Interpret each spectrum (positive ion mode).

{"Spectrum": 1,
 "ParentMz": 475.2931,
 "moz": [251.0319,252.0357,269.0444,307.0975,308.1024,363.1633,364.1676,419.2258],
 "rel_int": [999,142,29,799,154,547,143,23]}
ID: Best ion formula, uncertain: C26H35N8O+. This ion alone may not settle the call. Much of the strong signal is not assigned to this ion. Eluted at 342 s.

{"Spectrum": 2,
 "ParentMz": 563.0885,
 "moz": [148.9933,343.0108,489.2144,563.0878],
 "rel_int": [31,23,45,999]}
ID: Likely inorganic or metal-containing ion. A better scan would help confirm this. Eluted at 308 s.

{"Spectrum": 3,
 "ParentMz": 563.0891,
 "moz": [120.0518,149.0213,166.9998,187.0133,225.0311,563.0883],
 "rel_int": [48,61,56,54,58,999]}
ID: Likely inorganic or metal-containing ion. A better scan would help confirm this. Eluted at 304 s.

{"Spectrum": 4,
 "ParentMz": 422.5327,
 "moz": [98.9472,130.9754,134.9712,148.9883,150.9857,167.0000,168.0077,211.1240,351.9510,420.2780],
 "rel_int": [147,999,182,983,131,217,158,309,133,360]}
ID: Likely inorganic or metal-containing ion. Eluted at 330 s.

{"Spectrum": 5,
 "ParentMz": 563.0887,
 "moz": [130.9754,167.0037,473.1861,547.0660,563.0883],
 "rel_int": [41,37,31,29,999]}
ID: Likely inorganic or metal-containing ion. A better scan would help confirm this. Eluted at 303 s.

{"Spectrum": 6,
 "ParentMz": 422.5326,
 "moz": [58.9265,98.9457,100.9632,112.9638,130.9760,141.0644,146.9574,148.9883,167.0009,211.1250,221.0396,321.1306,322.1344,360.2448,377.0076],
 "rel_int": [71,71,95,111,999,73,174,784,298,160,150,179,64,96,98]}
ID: Likely inorganic or metal-containing ion. Eluted at 313 s.

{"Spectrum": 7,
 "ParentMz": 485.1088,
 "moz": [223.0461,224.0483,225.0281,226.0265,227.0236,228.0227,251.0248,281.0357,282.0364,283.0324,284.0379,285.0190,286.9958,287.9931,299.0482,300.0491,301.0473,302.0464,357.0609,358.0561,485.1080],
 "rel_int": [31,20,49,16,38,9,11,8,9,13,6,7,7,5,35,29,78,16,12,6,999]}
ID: Likely siloxane background ion. A better scan would help confirm this. Eluted at 345 s.

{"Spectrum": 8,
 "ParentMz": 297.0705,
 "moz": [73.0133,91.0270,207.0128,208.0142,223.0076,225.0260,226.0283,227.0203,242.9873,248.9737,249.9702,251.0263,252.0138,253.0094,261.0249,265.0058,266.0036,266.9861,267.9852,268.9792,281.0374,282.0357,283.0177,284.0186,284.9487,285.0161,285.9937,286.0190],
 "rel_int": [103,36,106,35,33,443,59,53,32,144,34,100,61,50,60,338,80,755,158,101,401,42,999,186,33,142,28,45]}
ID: Likely metal adduct ion. Eluted at 345 s.

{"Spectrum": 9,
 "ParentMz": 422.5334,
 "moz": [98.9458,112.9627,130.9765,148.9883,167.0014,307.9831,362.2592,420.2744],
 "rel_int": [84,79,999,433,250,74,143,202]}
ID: Likely inorganic or metal-containing ion. Eluted at 324 s.

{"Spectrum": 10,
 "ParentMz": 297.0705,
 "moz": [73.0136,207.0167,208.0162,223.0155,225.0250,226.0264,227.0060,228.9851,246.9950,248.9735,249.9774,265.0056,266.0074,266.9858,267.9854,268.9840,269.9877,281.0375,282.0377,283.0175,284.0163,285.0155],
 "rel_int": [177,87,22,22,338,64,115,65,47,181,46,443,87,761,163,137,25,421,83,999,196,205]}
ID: Likely metal adduct ion. Eluted at 317 s.

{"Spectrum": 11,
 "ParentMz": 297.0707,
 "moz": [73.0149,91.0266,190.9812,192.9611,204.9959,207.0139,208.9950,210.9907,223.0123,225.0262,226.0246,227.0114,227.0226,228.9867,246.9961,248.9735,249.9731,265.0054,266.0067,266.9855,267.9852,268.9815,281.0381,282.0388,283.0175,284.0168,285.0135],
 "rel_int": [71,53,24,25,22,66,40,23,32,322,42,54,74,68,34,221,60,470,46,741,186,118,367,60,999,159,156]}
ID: Likely metal adduct ion. Eluted at 321 s.

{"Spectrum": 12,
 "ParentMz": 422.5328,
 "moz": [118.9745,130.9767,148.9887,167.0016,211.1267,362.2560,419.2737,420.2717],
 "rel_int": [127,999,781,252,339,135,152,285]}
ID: Likely inorganic or metal-containing ion. Eluted at 328 s.

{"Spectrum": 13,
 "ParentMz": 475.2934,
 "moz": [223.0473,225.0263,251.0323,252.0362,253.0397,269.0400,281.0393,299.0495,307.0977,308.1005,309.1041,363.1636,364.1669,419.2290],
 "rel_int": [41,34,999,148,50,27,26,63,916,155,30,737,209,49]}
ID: Best ion formula, uncertain: C26H35N8O+. This ion alone may not settle the call. Much of the strong signal is not assigned to this ion. Eluted at 344 s.

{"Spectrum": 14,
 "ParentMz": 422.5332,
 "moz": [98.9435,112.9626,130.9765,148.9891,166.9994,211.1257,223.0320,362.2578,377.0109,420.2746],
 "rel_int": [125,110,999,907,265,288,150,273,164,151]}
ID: Likely inorganic or metal-containing ion. A better scan would help confirm this. Eluted at 326 s.

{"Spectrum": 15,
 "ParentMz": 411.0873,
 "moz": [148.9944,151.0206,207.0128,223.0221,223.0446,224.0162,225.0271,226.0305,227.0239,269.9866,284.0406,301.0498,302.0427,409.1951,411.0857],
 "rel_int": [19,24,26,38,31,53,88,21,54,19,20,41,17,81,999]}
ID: Likely inorganic or metal-containing ion. A better scan would help confirm this. Eluted at 320 s.

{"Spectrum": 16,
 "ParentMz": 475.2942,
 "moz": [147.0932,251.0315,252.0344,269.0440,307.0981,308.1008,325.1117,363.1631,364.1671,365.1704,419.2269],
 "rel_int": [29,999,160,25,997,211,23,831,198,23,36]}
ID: Best ion formula, uncertain: C26H35N8O+. This ion alone may not settle the call. Much of the strong signal is not assigned to this ion. Eluted at 339 s.

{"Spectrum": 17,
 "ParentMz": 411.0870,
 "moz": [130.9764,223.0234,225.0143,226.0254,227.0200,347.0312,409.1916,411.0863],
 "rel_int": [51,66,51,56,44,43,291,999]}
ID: Likely metal adduct ion. Eluted at 316 s.

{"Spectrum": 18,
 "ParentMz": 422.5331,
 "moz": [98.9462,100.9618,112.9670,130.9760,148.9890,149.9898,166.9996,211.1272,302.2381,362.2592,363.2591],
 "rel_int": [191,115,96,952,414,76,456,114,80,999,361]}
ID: Likely inorganic or metal-containing ion. A better scan would help confirm this. Eluted at 316 s.

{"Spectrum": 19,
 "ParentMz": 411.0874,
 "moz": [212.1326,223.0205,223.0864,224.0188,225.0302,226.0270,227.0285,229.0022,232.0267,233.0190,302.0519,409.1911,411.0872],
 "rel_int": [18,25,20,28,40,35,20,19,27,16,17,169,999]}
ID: Likely inorganic or metal-containing ion. A better scan would help confirm this. Eluted at 317 s.

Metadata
Mass spectrometer: impact HD
Run type: pooled QC
Project: Human Skin Microbiome Isolates
Tags: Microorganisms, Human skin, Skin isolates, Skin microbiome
